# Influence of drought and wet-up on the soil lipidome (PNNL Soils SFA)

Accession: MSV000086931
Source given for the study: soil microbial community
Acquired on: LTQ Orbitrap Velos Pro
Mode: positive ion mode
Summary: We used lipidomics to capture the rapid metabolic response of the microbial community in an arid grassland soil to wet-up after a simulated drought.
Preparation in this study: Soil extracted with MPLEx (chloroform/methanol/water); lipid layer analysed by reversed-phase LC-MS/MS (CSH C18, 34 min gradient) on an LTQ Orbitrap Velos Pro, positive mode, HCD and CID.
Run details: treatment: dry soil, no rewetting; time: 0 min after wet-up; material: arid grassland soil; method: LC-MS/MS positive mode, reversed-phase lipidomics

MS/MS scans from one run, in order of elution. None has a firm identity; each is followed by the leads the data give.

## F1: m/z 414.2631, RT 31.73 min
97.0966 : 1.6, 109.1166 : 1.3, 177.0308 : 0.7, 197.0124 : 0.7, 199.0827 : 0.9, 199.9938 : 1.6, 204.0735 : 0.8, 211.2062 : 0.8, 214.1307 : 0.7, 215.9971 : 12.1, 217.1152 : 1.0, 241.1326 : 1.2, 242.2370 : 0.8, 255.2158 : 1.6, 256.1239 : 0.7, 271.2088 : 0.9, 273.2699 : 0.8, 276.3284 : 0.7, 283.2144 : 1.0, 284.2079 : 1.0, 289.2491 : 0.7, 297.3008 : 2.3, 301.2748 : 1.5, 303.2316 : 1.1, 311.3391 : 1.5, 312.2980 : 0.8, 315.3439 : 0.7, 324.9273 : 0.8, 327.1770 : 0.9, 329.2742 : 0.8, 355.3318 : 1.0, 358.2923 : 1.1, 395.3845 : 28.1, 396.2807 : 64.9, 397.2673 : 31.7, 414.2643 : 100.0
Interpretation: Ion formula probably C25H36NO4+. A better scan would help confirm this. Some main peaks are unassigned, so the spectrum may be mixed.

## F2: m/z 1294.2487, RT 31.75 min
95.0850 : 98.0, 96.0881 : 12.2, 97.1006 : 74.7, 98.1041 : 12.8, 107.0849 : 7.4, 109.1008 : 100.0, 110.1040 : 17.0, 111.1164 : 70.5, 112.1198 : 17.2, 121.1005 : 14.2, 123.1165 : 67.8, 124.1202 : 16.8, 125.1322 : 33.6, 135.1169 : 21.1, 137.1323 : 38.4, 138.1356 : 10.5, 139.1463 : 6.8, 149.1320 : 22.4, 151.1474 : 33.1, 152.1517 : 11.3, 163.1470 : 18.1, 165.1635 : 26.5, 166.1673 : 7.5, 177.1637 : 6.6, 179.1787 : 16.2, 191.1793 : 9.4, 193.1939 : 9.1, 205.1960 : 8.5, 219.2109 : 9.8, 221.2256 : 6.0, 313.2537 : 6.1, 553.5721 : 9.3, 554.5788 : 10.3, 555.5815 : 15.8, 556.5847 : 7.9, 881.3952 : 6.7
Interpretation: By mass alone: 165.1635 C12H21+, 163.1470 C12H19+, 151.1474 C11H19+, 149.1320 C11H17+, 137.1323 C10H17+, 135.1169 C10H15+, 125.1322 C9H17+, 123.1165 C9H15+, 121.1005 C9H13+, 111.1164 C8H15+, 109.1008 C8H13+, 107.0849 C8H11+, 97.1006 C7H13+, 95.0850 C7H11+.

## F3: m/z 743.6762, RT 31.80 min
95.0849 : 19.0 "C7H11+", 97.1007 : 12.4 "C7H13+", 99.1106 : 6.1, 109.1012 : 17.3 "C8H13+", 111.1158 : 8.8 "C8H15+", 115.9154 : 6.1, 121.1000 : 8.2 "C9H13+", 123.1164 : 13.8 "C9H15+", 146.8162 : 5.7, 193.0164 : 8.2, 207.0966 : 7.6, 209.0102 : 7.9, 221.0479 : 35.9, 225.1356 : 6.6 "C13H18N2Na+", 237.0417 : 22.2, 313.1003 : 10.0, 383.1822 : 21.2, 384.3258 : 59.6 "C26H42NO+", 386.3409 : 90.9 "C26H44NO+", 386.4394 : 6.9, 401.3506 : 20.4, 403.3659 : 23.7, 459.2216 : 6.8, 518.3755 : 5.9, 577.2366 : 13.3, 605.2348 : 100.0, 606.2496 : 9.8, 674.3068 : 53.2
Interpretation: Ion formula probably C49H88N2NaO+. A better scan would help confirm this.

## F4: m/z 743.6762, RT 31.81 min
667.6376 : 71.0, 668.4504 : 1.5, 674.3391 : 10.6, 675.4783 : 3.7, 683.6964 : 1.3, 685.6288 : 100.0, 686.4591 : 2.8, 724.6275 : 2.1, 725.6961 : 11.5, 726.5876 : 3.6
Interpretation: Ion formula probably C49H88N2NaO+. A better scan would help confirm this.

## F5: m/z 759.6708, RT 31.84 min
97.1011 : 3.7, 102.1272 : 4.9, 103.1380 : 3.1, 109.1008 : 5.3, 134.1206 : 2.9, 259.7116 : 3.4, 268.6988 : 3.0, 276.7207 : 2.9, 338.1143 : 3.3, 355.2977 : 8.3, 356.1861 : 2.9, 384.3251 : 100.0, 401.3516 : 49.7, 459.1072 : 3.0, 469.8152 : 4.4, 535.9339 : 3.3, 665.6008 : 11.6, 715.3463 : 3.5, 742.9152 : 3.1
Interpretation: By mass alone: 109.1008 C8H13+. Tentative formulas, best first: C44H92N2O5P+ (score 0.25, explains 65%).

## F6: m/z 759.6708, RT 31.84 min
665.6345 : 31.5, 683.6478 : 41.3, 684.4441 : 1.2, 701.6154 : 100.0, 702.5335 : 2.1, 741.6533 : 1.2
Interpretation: Tentative formulas, best first: C44H92N2O5P+ (score 0.11, explains 86%).

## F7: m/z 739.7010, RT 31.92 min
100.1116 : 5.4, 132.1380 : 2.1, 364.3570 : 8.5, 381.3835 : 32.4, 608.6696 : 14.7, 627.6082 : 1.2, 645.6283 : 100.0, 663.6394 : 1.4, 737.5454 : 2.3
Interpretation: By mass alone: 100.1116 C6H14N+. Tentative formulas, best first: C44H91N4O4+ (score 0.09, explains 95%).

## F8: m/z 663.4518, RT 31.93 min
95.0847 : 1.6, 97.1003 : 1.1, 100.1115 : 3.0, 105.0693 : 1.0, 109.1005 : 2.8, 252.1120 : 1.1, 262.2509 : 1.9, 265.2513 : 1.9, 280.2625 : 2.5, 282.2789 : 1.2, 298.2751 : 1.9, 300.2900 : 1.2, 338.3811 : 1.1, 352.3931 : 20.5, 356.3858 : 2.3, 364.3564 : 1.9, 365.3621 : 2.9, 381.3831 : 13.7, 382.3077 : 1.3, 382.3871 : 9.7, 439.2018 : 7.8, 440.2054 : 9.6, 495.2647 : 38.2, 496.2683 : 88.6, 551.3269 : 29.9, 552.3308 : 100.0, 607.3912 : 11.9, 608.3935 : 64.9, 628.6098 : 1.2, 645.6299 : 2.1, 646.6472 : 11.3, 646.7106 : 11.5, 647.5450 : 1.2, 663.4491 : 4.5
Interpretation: Ion formula C42H64O4P+; adduct and structure open.

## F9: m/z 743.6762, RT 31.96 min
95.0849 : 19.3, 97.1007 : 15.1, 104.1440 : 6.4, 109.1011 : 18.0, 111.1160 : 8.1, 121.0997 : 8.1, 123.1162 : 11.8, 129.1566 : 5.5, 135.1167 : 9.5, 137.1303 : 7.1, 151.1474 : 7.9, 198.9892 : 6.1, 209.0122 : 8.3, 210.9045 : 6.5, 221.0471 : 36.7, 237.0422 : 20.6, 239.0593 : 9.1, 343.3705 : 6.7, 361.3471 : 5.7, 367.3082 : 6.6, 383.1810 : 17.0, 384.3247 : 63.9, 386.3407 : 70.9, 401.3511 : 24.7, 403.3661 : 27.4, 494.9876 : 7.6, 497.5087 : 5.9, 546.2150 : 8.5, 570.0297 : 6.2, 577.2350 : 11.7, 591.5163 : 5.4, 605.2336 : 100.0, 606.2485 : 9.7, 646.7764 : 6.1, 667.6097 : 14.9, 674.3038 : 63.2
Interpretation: Ion formula probably C49H88N2NaO+. A better scan would help confirm this.

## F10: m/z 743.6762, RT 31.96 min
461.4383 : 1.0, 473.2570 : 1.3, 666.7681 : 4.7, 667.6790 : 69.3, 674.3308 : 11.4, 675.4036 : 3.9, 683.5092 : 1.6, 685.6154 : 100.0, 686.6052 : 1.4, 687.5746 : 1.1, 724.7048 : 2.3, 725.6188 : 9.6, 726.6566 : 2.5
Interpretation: Ion formula probably C49H88N2NaO+. A better scan would help confirm this.

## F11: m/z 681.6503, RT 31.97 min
100.1116 : 12.2 "C6H14N+", 364.3568 : 20.8 "C24H46NO+", 381.3831 : 83.4 "C24H49N2O+", 384.3253 : 1.7, 627.6182 : 1.6, 645.6278 : 100.0 "C42H81N2O2+ (loss of 2 H2O)"
Interpretation: [M+H]+ of C42H84N2O4; a weak lead is CCCCCCC(O)CCCCCCCCCCC(=O)NCCCCCCNC(=O)CCCCCCCCCCC(O)CCCCCC or something close to it. Class: Fatty Acyls.
Ranked candidates for C42H84N2O4 [M+H]+: CCCCCCC(O)CCCCCCCCCCC(=O)NCCCCCCNC(=O)CCCCCCCCCCC(O)CCCCCC, p=58% | other, p=42%

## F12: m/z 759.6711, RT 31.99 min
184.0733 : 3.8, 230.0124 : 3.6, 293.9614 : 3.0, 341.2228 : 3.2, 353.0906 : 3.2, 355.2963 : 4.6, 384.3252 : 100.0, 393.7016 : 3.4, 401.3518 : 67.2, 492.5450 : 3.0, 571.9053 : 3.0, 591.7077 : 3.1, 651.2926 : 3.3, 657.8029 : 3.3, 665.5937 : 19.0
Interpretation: Tentative formulas, best first: C44H92N2O5P+ (score 0.24, explains 72%).

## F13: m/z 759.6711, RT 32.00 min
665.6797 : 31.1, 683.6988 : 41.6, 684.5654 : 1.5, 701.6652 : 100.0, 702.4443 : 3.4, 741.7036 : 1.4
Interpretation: Tentative formulas, best first: C44H92N2O5P+ (score 0.30, explains 84%).

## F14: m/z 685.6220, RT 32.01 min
95.0850 : 1.6, 105.0694 : 7.0 "C8H9+", 109.1008 : 1.2, 117.0695 : 1.9, 122.0962 : 1.9, 131.0853 : 3.1, 145.1007 : 1.6, 264.2683 : 1.3, 282.2788 : 2.7, 283.2819 : 1.7, 300.2888 : 1.1, 355.2990 : 7.4 "C25H39O+", 367.2976 : 2.7, 384.3257 : 67.1 "C26H42NO+", 385.3311 : 1.5, 386.3409 : 100.0 "C26H44NO+", 401.3519 : 13.9 "C26H45N2O+", 403.3673 : 11.2 "C26H47N2O+", 649.6330 : 1.5, 667.6424 : 3.0
Interpretation: Ion formula probably C44H81N2O3+.
Ranked candidates for C44H80N2O3 [M+H]+: CCCCCCCCCCCCCCCCCC(=O)NCc1cccc(CNC(=O)CCCCCCCCCCC(O)CCCCCC)c1, p=15% | CCCCCCCCCCCCCCCCCC(=O)NCc1ccc(CNC(=O)CCCCCCCCCCC(O)CCCCCC)cc1 (in silico), p=4% | other, p=81%

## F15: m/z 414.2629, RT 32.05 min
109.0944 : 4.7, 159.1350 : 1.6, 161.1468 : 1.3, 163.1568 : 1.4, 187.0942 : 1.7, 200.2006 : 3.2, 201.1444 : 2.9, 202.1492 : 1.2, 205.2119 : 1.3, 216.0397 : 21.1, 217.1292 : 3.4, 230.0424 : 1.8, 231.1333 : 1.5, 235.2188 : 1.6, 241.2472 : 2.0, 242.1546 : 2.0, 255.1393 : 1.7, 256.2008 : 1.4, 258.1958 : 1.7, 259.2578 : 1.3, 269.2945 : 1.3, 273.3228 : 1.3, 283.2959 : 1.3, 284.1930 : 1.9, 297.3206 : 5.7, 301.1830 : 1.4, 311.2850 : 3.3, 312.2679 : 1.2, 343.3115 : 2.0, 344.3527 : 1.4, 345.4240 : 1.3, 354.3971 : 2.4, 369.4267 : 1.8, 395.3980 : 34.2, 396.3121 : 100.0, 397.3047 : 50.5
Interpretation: Ion formula C25H36NO4+; adduct and structure open. A better scan would help confirm this. Some main peaks are unassigned, so the spectrum may be mixed.

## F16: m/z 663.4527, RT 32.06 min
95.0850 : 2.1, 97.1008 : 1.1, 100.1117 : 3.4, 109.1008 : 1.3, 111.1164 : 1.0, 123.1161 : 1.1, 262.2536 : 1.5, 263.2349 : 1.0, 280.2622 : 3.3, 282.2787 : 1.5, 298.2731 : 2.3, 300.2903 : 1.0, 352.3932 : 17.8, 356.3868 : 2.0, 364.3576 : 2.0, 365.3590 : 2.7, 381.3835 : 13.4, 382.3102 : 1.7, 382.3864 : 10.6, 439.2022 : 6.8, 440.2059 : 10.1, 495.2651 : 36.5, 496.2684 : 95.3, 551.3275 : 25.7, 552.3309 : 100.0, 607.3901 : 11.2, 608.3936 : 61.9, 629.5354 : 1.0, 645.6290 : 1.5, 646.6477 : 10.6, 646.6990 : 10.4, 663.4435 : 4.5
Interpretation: Ion formula C42H64O4P+; adduct and structure open.
